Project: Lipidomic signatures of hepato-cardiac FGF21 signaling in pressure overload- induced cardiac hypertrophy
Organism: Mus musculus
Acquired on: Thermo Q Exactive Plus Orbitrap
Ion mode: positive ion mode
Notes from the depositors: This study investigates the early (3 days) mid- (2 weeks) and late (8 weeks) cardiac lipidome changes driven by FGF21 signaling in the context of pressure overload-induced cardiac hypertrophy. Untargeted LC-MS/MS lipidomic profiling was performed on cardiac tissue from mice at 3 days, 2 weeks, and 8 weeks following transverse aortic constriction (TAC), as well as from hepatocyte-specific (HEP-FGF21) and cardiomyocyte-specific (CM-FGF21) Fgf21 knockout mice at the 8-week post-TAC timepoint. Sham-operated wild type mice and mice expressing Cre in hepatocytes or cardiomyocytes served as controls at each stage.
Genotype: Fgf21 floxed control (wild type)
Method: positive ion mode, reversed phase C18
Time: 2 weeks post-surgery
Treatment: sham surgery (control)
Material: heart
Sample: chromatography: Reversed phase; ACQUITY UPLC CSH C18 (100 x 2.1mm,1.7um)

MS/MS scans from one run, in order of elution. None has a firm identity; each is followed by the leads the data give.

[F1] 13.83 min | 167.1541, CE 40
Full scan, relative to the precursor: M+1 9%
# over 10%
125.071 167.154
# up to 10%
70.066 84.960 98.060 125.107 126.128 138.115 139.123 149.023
Best ion formula, uncertain: C10H19N2+.

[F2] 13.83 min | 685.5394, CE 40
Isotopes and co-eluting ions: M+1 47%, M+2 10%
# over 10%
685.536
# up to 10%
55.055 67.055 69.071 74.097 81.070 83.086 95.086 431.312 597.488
Small ions: 95.086 C7H11+, 83.086 C6H11+, 81.070 C6H9+, 74.097 C4H12N+, 69.071 C5H9+, 67.055 C5H7+, 55.055 C4H7+.

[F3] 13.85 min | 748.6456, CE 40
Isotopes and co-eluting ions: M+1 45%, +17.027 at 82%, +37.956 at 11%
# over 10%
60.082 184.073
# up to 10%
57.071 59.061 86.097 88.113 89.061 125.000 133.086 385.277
Best ion formula, uncertain: C46H86NO6+. This ion alone may not settle the call. (p = 0.54).
Annotated peaks: 60.082: C3H10N+ | 86.097: C5H12N+ | 184.073: C9H12O4+•

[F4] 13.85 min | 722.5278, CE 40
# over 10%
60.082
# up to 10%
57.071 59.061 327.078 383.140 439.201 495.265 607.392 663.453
Small ions: 60.082 C3H10N+, 59.061 C2H7N2+. The spectrum may be mixed.

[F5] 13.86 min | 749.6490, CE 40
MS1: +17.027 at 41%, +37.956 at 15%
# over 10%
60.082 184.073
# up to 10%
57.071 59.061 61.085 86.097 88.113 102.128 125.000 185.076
Small ions: 86.097 C5H12N+, 60.082 C3H10N+, 59.061 C2H7N2+.

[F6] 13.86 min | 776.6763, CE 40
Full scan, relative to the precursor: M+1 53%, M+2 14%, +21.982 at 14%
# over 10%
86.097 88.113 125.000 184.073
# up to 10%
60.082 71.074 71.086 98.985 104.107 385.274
Small ions: 88.113 C5H14N+, 86.097 C5H12N+.

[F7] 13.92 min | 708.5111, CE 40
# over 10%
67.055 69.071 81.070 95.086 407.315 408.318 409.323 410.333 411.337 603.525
Small ions: 95.086 C7H11+, 81.070 C6H9+, 69.071 C5H9+, 67.055 C5H7+. The spectrum may be mixed.

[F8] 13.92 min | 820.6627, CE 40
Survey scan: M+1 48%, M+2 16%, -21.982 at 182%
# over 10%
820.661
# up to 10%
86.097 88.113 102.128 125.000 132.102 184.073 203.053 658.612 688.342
Precursor loses C6H10O5 to 658.612. Small ions: 102.128 C6H16N+, 88.113 C5H14N+, 86.097 C5H12N+.

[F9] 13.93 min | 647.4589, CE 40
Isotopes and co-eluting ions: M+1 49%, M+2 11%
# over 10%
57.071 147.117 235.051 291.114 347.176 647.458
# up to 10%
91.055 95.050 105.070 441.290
Tentatively Irgafos 168, CC(C)(C)c1ccc(OP(Oc2ccc(C(C)(C)C)cc2C(C)(C)C)Oc2ccc(C(C)(C)C)cc2C(C)(C)C)c(C(C)(C)C)c1 (C42H63O3P, [M+H]+). Likely class: Benzene and substituted derivatives. (p = 0.51).
Ranked candidates for C42H63O3P [M+H]+: Irgafos 168, CC(C)(C)c1ccc(OP(Oc2ccc(C(C)(C)C)cc2C(C)(C)C)Oc2ccc(C(C)(C)C)cc2C(C)(C)C)c(C(C)(C)C)c1: 51% | tris(3,5-ditert-butylphenyl) phosphite, CC(C)(C)c1cc(OP(Oc2cc(C(C)(C)C)cc(C(C)(C)C)c2)Oc2cc(C(C)(C)C)cc(C(C)(C)C)c2)cc(C(C)(C)C)c1: 7% | not listed: 42%
Annotated peaks: 57.071: C4H9+ | 91.055: C7H7+ | 105.070: C8H9+ | 147.117: C11H15+ | 235.051: C12H12O3P+ | 291.114: C16H20O3P+ | 347.176: C20H28O3P+ | 647.458: precursor

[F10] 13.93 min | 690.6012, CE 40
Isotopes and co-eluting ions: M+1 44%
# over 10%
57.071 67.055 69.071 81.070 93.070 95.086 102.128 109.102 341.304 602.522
Best ion formula, uncertain: C43H80NO5+. A better scan would help confirm this. (p = 0.72).
Annotated peaks: 57.071: C4H9+ | 67.055: C5H7+ | 69.071: C5H9+ | 81.070: C6H9+ | 93.070: C7H9+ | 95.086: C7H11+ | 109.102: C8H13+ | 341.304: C21H41O3+

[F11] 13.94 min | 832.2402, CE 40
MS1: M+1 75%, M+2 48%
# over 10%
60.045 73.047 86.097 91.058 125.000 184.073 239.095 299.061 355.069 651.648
Small ions: 86.097 C5H12N+, 60.045 C2H6NO+.

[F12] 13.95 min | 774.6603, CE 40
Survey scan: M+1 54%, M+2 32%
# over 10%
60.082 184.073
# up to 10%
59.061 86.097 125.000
Best ion formula, uncertain: C48H88NO6+. (p = 0.59).
Annotated peaks: 60.082: C3H10N+ | 184.073: C9H12O4+•

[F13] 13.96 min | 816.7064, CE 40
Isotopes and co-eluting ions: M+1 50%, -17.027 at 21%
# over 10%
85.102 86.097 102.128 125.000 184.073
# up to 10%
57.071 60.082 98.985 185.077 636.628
Best ion formula, uncertain: C47H96N2O6P+. The selected precursor is its M+1 isotope peak. (p = 0.54)

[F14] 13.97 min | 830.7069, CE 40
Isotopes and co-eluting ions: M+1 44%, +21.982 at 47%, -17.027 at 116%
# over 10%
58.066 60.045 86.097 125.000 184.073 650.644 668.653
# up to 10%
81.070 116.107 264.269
Precursor loses C6H12O6 to 650.644. Small ions: 86.097 C5H12N+, 81.070 C6H9+, 60.045 C2H6NO+, 58.066 C3H8N+.

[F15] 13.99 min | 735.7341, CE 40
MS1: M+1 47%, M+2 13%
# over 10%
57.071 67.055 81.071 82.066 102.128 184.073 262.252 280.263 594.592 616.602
Small ions: 102.128 C6H16N+, 82.066 C5H8N+, 81.071 C6H9+, 67.055 C5H7+, 57.071 C4H9+.

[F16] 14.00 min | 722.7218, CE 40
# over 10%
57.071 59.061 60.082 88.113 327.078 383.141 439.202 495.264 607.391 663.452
Small ions: 88.113 C5H14N+, 60.082 C3H10N+, 59.061 C2H7N2+, 57.071 C4H9+. The spectrum may be mixed.

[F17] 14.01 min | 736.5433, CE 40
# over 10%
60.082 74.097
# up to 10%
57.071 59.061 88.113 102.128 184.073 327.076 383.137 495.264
Small ions: 88.113 C5H14N+, 74.097 C4H12N+, 60.082 C3H10N+. The spectrum may be mixed.

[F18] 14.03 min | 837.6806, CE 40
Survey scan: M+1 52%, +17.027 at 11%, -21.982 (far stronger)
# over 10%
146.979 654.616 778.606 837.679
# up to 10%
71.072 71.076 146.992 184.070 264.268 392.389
Ion C47H95N2NaO6P+, likely [M+Na]+ of C47H95N2O6P; structure open. (p = 0.90).
Annotated peaks: 778.606: C44H86NNaO6P+ (C3H9N lost) | 837.679: precursor

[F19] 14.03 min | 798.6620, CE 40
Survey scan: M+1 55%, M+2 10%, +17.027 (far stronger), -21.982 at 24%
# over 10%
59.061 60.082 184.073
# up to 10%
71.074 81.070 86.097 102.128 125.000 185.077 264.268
Small ions: 86.097 C5H12N+, 60.082 C3H10N+, 59.061 C2H7N2+.

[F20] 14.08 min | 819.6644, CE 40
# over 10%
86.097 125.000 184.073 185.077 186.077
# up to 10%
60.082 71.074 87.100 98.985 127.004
[M+H]+ of PC 38:0, C46H92NO8P. The selected precursor is its M+1 isotope peak. (p = 0.93) The spectrum may be mixed.

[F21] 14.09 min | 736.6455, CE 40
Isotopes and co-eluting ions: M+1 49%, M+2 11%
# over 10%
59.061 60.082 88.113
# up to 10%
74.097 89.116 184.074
Best ion formula, uncertain: C45H86NO6+. A better scan would help confirm this. (p = 0.70)

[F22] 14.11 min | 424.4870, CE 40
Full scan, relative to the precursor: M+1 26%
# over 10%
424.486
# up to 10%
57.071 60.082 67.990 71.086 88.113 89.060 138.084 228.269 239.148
Composition C29H62N+; not identified further. Likely class: Organonitrogen compounds. A better scan would help confirm this. (p = 0.97).
Ranked candidates: N-methyl-N-tetradecyltetradecan-1-amine, CCCCCCCCCCCCCCN(C)CCCCCCCCCCCCCC as [M+H]+: 9% | butyl-didodecyl-methylazanium, CCCCCCCCCCCC[N+](C)(CCCC)CCCCCCCCCCCC as [M]+: 6% | CCCCCCCCCCCCCC[N+](C)(CCCC)CCCCCCCCCC as [M]+ (in silico): 4% | dimethyl-tetradecyl-tridecylazanium, CCCCCCCCCCCCCC[N+](C)(C)CCCCCCCCCCCCC as [M]+: 4% | not listed: 77%
Annotated peaks: 57.071: C4H9+ | 60.082: C3H10N+ | 71.086: C5H11+ | 88.113: C5H14N+ | 228.269: C15H34N+ | 424.486: precursor

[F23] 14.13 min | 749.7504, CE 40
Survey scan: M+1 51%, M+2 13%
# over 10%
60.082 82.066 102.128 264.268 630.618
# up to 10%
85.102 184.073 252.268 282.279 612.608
Tentatively the lipid Cer 48:2;O2 (C48H93NO3, [M+NH4]+). (p = 0.60).
Annotated peaks: 60.082: C3H10N+ | 82.066: C5H8N+ | 85.102: C6H13+ | 102.128: C6H16N+ | 252.268: C17H34N+ | 264.268: C18H34N+ | 282.279: C18H36NO+

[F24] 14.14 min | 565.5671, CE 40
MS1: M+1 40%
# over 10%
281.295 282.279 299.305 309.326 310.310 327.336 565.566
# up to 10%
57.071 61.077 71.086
[M+H]+ of C36H72N2O2; probably N-[2-(hexadecanoylamino)ethyl]octadecanamide, CCCCCCCCCCCCCCCCCC(=O)NCCNC(=O)CCCCCCCCCCCCCCC or a near isomer. Likely class: Fatty Acyls. (p = 0.73).
Ranked candidates for C36H72N2O2 [M+H]+: N-[2-(hexadecanoylamino)ethyl]octadecanamide, CCCCCCCCCCCCCCCCCC(=O)NCCNC(=O)CCCCCCCCCCCCCCC: 73% | not listed: 27%
Annotated peaks: 57.071: C4H9+ | 281.295: C18H37N2+ | 282.279: C18H36NO+ | 299.305: C18H39N2O+ | 309.326: C20H41N2+ | 310.310: C20H40NO+ | 327.336: C20H43N2O+ | 565.566: precursor

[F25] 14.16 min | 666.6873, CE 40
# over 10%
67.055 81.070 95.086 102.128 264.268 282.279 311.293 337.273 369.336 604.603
Formula candidates: C47H88N+ (score 0.16, explains 66%). Small ions: 102.128 C6H16N+, 95.086 C7H11+, 81.070 C6H9+, 67.055 C5H7+. The spectrum may be mixed.

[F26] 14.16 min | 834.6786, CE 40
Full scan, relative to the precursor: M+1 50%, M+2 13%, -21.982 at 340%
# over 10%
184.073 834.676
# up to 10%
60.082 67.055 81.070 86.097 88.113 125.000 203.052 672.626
Precursor loses C6H10O5 to 672.626. Small ions: 88.113 C5H14N+, 86.097 C5H12N+, 81.070 C6H9+, 67.055 C5H7+, 60.082 C3H10N+.

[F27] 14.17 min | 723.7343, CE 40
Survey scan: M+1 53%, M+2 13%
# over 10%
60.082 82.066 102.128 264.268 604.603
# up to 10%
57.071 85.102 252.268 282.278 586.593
Ion C46H95N2O3+, likely [M+NH4]+ of C46H91NO3; structure open. (p = 0.80).
Annotated peaks: 57.071: C4H9+ | 60.082: C3H10N+ | 82.066: C5H8N+ | 85.102: C6H13+ | 102.128: C6H16N+ | 264.268: C18H34N+ | 282.278: C18H36NO+

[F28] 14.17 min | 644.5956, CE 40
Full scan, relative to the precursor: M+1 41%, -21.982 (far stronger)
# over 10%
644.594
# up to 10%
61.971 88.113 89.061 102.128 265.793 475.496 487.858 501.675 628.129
Best ion formula, uncertain: C40H79NNaO3+. A better scan would help confirm this.

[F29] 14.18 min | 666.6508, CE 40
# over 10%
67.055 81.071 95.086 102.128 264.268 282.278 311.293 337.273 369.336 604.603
Formula candidates: C46H84NO+ (score 0.17, explains 66%). Small ions: 102.128 C6H16N+, 95.086 C7H11+, 81.071 C6H9+, 67.055 C5H7+. The spectrum may be mixed.

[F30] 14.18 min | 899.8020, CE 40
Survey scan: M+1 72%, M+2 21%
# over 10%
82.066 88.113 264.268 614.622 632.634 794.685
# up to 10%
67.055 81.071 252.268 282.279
Small ions: 88.113 C5H14N+, 82.066 C5H8N+, 81.071 C6H9+, 67.055 C5H7+.

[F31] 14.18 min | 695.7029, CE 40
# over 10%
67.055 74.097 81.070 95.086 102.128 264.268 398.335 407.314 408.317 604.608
Formula candidates: C44H91N2O3+ (score 0.48, explains 66%). Small ions: 102.128 C6H16N+, 95.086 C7H11+, 81.070 C6H9+, 74.097 C4H12N+, 67.055 C5H7+. The spectrum may be mixed.

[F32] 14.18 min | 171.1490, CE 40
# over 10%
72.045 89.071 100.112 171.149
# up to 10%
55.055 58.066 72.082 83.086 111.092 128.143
Ion C9H19N2O+, likely [M+H]+ of C9H18N2O; structure open. (p = 0.87) The spectrum may be mixed.
Annotated peaks: 55.055: C4H7+ | 72.045: C3H6NO+ (C6H13N lost) | 72.082: C4H10N+ (C5H9NO lost) | 83.086: C6H11+ (C3H8N2O lost) | 89.071: C3H9N2O+ (C6H10 lost) | 100.112: C6H14N+ (C3H5NO lost) | 128.143: C8H18N+ (HNCO lost) | 171.149: precursor

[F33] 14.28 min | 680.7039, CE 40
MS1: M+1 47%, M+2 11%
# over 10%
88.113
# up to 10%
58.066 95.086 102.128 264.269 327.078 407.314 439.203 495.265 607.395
Formula candidates: C48H90N+ (score 0.52, explains 57%). Small ions: 88.113 C5H14N+.

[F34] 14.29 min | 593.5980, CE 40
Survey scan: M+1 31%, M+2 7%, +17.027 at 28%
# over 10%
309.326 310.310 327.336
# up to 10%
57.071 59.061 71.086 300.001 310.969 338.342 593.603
[M+H]+ of C38H76N2O2; probably CCCCCCCCCCCCCCCCCC(=O)NCCNC(=O)CCCCCCCCCCCCCCCCC or a near isomer. Likely class: Fatty Acyls. (p = 0.74).
Ranked candidates for C38H76N2O2 [M+H]+: CCCCCCCCCCCCCCCCCC(=O)NCCNC(=O)CCCCCCCCCCCCCCCCC: 74% | not listed: 26%
Annotated peaks: 57.071: C4H9+ | 309.326: C20H41N2+ | 310.310: C20H40NO+ | 593.603: precursor
